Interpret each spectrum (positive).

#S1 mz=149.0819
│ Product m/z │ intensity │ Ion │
│ 149.082 │ 100 │ C7H9N4+ precursor │
│ 84.960 │ 38 │  │
│ 122.019 │ 16 │  │
│ 67.030 │ 16 │ C3H3N2+ loss of C4H6N2 │
│ 122.071 │ 15 │ C6H8N3+ loss of HCN │
│ 108.056 │ 15 │ C5H6N3+ loss of C2H3N │
│ 81.045 │ 13 │ C4H5N2+ loss of C3H4N2 │
│ 66.952 │ 10 │  │
│ 132.056 │ 9 │ C7H6N3+ loss of NH3 │
│ 83.061 │ 8 │ C4H7N2+ loss of C3H2N2 │
│ 107.061 │ 8 │ C6H7N2+ loss of CH2N2 │
│ 121.029 │ 6 │  │
│ 114.982 │ 6 │  │
│ 79.030 │ 5 │ C4H3N2+ loss of C3H6N2 │
│ 105.045 │ 5 │ C6H5N2+ loss of CH4N2 │
│ 99.003 │ 5 │  │
│ 106.040 │ 5 │ C5H4N3+ loss of C2H5N │
│ 80.050 │ 4 │ C5H6N+ loss of C2H3N3 │
│ 78.997 │ 4 │  │
│ 101.899 │ 4 │  │
│ 135.181 │ 4 │  │
│ 87.079 │ 3 │  │
What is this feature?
Ion formula C7H9N4+; adduct and structure open. Retention time: 1317 s.

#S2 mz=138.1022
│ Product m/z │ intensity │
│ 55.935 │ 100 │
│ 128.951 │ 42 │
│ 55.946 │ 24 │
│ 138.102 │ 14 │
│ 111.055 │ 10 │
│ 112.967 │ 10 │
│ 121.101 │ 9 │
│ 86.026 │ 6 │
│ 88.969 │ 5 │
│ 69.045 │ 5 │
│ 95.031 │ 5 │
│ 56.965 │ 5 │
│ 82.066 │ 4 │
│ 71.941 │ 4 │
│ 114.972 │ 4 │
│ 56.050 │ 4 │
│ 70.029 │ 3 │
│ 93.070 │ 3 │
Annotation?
Ion formula C7H12N3+; adduct and structure open. This scan alone may not settle the call. Some main peaks are unassigned, so the spectrum may be mixed. Retention time: 1317 s.

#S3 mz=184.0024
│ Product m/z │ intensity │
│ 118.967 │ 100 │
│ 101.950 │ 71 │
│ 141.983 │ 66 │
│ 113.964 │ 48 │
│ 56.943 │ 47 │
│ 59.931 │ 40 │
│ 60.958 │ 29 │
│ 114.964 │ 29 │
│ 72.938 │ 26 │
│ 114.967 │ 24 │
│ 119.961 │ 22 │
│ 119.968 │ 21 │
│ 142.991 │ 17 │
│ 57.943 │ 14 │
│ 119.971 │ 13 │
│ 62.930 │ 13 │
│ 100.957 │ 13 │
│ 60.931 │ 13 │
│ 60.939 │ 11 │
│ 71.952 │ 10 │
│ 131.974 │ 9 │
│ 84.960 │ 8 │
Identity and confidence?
Reads as inorganic or metal-containing ion. Retention time: 1318 s.

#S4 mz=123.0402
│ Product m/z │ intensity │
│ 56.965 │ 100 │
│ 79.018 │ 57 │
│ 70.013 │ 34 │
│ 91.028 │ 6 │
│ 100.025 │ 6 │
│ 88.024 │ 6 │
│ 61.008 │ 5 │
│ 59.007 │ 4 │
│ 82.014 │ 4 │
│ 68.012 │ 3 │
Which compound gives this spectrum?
Likely magnesium adduct ion: MgC4H7N2O+. This scan alone may not settle the call. Retention time: 1319 s.

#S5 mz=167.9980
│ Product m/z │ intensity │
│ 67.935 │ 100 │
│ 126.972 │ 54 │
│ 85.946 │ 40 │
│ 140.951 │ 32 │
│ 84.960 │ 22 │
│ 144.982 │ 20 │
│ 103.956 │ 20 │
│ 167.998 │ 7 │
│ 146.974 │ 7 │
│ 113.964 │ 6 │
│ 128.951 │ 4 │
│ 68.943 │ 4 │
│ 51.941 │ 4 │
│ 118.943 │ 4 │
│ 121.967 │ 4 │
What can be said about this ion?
Reads as inorganic or metal-containing ion. Retention time: 1320 s.

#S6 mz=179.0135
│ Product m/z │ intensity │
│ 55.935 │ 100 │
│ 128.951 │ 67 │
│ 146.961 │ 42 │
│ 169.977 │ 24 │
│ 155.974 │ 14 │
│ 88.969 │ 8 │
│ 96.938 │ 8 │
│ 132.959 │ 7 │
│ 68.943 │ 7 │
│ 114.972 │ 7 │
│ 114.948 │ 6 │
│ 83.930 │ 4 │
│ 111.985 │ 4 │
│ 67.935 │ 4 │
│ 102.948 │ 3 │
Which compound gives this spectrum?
Reads as inorganic or metal-containing ion. Retention time: 1321 s.

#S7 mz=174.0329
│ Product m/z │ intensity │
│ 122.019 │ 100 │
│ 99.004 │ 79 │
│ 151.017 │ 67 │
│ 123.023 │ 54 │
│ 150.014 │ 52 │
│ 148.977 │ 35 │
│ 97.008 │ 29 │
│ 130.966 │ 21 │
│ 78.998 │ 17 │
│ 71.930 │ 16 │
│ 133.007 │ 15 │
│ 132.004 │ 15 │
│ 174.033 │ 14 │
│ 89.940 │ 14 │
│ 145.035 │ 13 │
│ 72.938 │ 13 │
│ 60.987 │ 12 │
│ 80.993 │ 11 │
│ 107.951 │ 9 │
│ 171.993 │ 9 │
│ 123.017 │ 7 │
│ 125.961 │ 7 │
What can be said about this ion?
Likely iron adduct ion: FeC6H14O2+. Retention time: 1322 s.

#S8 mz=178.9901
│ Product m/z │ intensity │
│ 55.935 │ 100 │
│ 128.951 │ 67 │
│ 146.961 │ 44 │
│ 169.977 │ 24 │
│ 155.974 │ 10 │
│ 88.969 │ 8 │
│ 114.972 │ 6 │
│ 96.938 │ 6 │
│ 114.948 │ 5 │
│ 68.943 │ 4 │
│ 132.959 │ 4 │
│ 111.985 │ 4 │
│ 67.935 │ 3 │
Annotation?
Reads as inorganic or metal-containing ion. Retention time: 1324 s.

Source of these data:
Sample origin: Arabidopsis thaliana
Instrument: Q Exactive
Setting: ambient light
Treatment: wounding
Extract: methanol-water (1:1)
Genotype: wild type (Col)
Method: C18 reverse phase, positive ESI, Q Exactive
Time: 1 h after wounding
Material: leaves
Study: Athaliana WT mutant 0-6h positive mode
